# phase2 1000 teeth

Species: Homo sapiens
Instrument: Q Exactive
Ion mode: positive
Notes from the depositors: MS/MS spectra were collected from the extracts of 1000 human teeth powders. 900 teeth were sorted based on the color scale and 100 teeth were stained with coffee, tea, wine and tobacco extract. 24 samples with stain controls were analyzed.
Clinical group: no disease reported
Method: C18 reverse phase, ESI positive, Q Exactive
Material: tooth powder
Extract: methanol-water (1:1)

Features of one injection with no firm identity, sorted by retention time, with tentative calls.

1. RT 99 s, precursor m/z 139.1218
<mz>79.0537</mz><i>1</i> "C6H7+"
<mz>80.0488</mz><i>1</i> "C5H6N+"
<mz>82.0646</mz><i>14</i> "C5H8N+"
<mz>83.0487</mz><i>3</i>
<mz>83.0598</mz><i>4</i> "C4H7N2+"
<mz>84.0802</mz><i>1</i> "C5H10N+"
<mz>85.0391</mz><i>2</i>
<mz>86.0594</mz><i>1</i>
<mz>93.0690</mz><i>1</i> "C7H9+"
<mz>94.0278</mz><i>1</i>
<mz>94.0644</mz><i>4</i> "C6H8N+"
<mz>95.0595</mz><i>1</i> "C5H7N2+"
<mz>96.0674</mz><i>5</i>
<mz>96.0800</mz><i>2</i> "C6H10N+"
<mz>97.0387</mz><i>2</i>
<mz>97.0639</mz><i>1</i>
<mz>97.0752</mz><i>2</i> "C5H9N2+"
<mz>108.0435</mz><i>8</i>
<mz>110.0830</mz><i>1</i>
<mz>111.0545</mz><i>1</i>
<mz>111.0793</mz><i>3</i>
<mz>111.0907</mz><i>6</i> "C6H11N2+"
<mz>112.0748</mz><i>1</i>
<mz>121.0749</mz><i>1</i>
<mz>122.0592</mz><i>2</i>
<mz>124.0619</mz><i>1</i>
<mz>139.1218</mz><i>100</i> "precursor"
What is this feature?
C8H15N2+; most likely C8H14N2 as [M+H]+. No structure assigned.

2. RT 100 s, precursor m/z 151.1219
<mz>79.0538</mz><i>1</i> "C6H7+"
<mz>80.0489</mz><i>1</i> "C5H6N+"
<mz>82.0647</mz><i>3</i> "C5H8N+"
<mz>84.0803</mz><i>1</i> "C5H10N+"
<mz>91.0537</mz><i>1</i> "C7H7+"
<mz>92.0486</mz><i>1</i> "C6H6N+"
<mz>94.0281</mz><i>1</i>
<mz>94.0644</mz><i>1</i> "C6H8N+"
<mz>95.0596</mz><i>6</i> "C5H7N2+"
<mz>96.0677</mz><i>1</i>
<mz>96.0800</mz><i>2</i> "C6H10N+"
<mz>106.0644</mz><i>4</i> "C7H8N+"
<mz>108.0675</mz><i>1</i>
<mz>108.0798</mz><i>2</i> "C7H10N+"
<mz>109.0752</mz><i>7</i> "C6H9N2+"
<mz>110.0592</mz><i>3</i>
<mz>110.0952</mz><i>1</i> "C7H12N+"
<mz>120.0434</mz><i>1</i>
<mz>122.0830</mz><i>1</i>
<mz>123.0542</mz><i>1</i>
<mz>123.0906</mz><i>5</i> "C7H11N2+"
<mz>124.0747</mz><i>10</i>
<mz>133.0749</mz><i>5</i>
<mz>134.0590</mz><i>2</i>
<mz>134.0953</mz><i>2</i> "C9H12N+"
<mz>136.0984</mz><i>4</i> "C8H12N2+•"
<mz>138.0538</mz><i>1</i>
<mz>151.1218</mz><i>100</i> "precursor"
What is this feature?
C9H15N2+; most likely C9H14N2 as [M+H]+. No structure assigned.

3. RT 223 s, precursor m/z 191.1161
<mz>85.0278</mz><i>1</i>
<mz>91.0533</mz><i>1</i> "C7H7+"
<mz>94.0279</mz><i>3</i> "C5H4NO+"
<mz>94.0645</mz><i>2</i> "C6H8N+"
<mz>96.0802</mz><i>8</i> "C6H10N+"
<mz>105.0688</mz><i>2</i> "C8H9+"
<mz>105.9622</mz><i>15</i>
<mz>107.0480</mz><i>1</i> "C7H7O+"
<mz>120.0436</mz><i>7</i> "C7H6NO+"
<mz>121.0757</mz><i>1</i> "C7H9N2+"
<mz>124.0743</mz><i>1</i> "C7H10NO+"
<mz>132.0796</mz><i>1</i> "C9H10N+"
<mz>133.0632</mz><i>1</i> "C9H9O+"
<mz>135.0791</mz><i>4</i> "C9H11O+"
<mz>145.0997</mz><i>5</i>
<mz>146.0584</mz><i>1</i> "C9H8NO+"
<mz>146.0949</mz><i>2</i> "C10H12N+"
<mz>148.0620</mz><i>10</i> "C8H8N2O+•"
<mz>148.0727</mz><i>1</i>
<mz>149.0691</mz><i>1</i> "C8H9N2O+"
<mz>149.1150</mz><i>1</i>
<mz>149.9516</mz><i>3</i>
<mz>163.0846</mz><i>1</i> "C9H11N2O+"
<mz>163.1214</mz><i>4</i> "C10H15N2+"
<mz>167.9621</mz><i>2</i>
<mz>174.0891</mz><i>1</i> "C11H12NO+"
<mz>176.0921</mz><i>1</i>
<mz>191.1163</mz><i>100</i> "precursor"
Annotation?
Composition C11H15N2O+; not identified further.

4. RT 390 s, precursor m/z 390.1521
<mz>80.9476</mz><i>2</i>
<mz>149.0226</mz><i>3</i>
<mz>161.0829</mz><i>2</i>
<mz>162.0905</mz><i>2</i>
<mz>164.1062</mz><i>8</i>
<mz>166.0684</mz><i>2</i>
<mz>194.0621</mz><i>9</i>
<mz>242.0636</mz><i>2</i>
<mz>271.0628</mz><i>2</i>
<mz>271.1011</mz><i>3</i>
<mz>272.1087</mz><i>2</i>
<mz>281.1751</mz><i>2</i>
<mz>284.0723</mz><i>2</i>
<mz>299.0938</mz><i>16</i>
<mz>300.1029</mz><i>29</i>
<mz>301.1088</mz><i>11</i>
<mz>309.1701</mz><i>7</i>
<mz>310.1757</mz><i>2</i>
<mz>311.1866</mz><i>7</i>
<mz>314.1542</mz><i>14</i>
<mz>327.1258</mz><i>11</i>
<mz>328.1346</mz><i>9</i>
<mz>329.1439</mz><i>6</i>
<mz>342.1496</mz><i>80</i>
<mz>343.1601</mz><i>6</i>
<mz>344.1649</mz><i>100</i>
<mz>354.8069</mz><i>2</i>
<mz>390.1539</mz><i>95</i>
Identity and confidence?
Precursor loses CH4S to 342.1496. Fragments with one fitting formula: 164.1062 C10H14NO+. Tentative formulas, best first: C21H28NO2S2+ (79% of fragment height).
